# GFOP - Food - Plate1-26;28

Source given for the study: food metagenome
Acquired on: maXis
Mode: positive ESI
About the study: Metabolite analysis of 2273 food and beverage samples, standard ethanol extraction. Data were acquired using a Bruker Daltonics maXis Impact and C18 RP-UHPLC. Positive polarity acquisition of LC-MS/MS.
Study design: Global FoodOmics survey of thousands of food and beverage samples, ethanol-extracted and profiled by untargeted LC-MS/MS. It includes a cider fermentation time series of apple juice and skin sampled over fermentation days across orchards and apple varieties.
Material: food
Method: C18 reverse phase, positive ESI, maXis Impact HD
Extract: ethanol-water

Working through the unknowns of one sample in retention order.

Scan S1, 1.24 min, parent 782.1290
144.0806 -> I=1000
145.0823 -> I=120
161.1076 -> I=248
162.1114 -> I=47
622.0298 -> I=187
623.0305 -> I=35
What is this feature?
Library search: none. Formula: undetermined. Small ions: 161.1076 C10H13N2+, 144.0806 C10H10N+.

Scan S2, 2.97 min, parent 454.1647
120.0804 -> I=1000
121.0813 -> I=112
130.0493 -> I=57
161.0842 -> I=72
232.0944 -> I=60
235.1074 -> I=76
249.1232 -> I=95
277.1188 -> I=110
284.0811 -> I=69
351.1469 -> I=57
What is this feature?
Likely formula C20H27N3O7S ([M+H]+, ion C20H28N3O7S+). Confidence 0.82.
Possible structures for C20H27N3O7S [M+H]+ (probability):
C=CC[S+]([O-])CC(NC(=O)C(Cc1ccccc1)NC(=O)CCC(N)C(=O)O)C(=O)O (in silico), p=0.16
something else, p=0.84
Annotated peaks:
284.0811 C9H18NO7S+
277.1188 C14H17N2O4+
249.1232 C13H17N2O3+
235.1074 C12H15N2O3+
130.0493 C5H8NO3+
120.0804 C8H10N+

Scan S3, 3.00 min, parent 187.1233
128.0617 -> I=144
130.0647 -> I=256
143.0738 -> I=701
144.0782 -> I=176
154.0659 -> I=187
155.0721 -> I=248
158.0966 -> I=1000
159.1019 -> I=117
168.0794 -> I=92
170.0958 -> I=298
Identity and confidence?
[M+H]+ of C12H14N2; best candidate, uncertain: Tetrahydroharman, CC1NCCc2c1[nH]c1ccccc21. Confidence 0.63.
Possible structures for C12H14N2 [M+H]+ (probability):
Tetrahydroharman, CC1NCCc2c1[nH]c1ccccc21, p=0.63
1-methyl-2,3,4,5-tetrahydro-1H-pyrido[4,3-b]indole, CC1NCCc2[nH]c3ccccc3c21, p=0.06
something else, p=0.31
Annotated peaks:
170.0958 C12H12N+ (loss of NH3)
158.0966 C11H12N+ (loss of CH3N)
155.0721 C11H9N+•
143.0738 C10H9N+•
130.0647 C9H8N+ (loss of C3H7N)
128.0617 C10H8+•

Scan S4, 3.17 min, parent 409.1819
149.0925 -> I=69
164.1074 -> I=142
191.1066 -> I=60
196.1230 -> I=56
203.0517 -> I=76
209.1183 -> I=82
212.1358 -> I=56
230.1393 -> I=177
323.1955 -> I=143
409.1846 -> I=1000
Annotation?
Ion formula probably C19H30NaO8+. A better scan would help confirm this.

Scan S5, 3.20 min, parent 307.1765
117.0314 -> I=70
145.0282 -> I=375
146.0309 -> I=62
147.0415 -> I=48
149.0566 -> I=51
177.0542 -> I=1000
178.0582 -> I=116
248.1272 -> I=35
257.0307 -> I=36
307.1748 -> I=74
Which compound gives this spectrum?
[M+H]+ of C15H22N4O3, probably Feruloyl agmatine, COc1cc(C=CC(=O)NCCCCNC(=N)N)ccc1O. A better scan would help confirm this. Confidence 0.72.
Possible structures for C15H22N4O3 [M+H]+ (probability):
Feruloyl agmatine, COc1cc(C=CC(=O)NCCCCNC(=N)N)ccc1O, p=0.72
something else, p=0.28
Annotated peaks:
307.1748 C15H23N4O3+ precursor
177.0542 C10H9O3+ feruloyl acylium
145.0282 C9H5O2+

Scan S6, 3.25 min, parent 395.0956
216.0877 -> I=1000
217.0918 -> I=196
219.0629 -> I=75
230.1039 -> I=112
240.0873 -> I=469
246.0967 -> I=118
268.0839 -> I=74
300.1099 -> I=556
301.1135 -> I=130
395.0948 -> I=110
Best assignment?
Ion formula probably C16H20NaO10+. A better scan would help confirm this. Much of the strong signal is not assigned to this ion.

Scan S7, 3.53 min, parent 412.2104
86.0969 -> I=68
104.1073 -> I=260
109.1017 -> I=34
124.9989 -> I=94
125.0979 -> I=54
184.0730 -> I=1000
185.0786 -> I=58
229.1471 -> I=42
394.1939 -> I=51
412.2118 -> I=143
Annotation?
A weak lead: LPC 9:1;O, C17H34NO8P, [M+H]+. Confidence 0.51.
Annotated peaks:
412.2118 C17H35NO8P+ precursor
184.0730 C5H15NO4P+
124.9989 C2H6O4P+
104.1073 C5H14NO+
86.0969 C5H12N+

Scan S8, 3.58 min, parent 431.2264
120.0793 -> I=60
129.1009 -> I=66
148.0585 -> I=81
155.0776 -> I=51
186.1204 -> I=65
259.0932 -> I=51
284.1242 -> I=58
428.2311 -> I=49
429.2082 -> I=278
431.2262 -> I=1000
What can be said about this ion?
Ion formula probably C22H31N4O5+. A better scan would help confirm this.
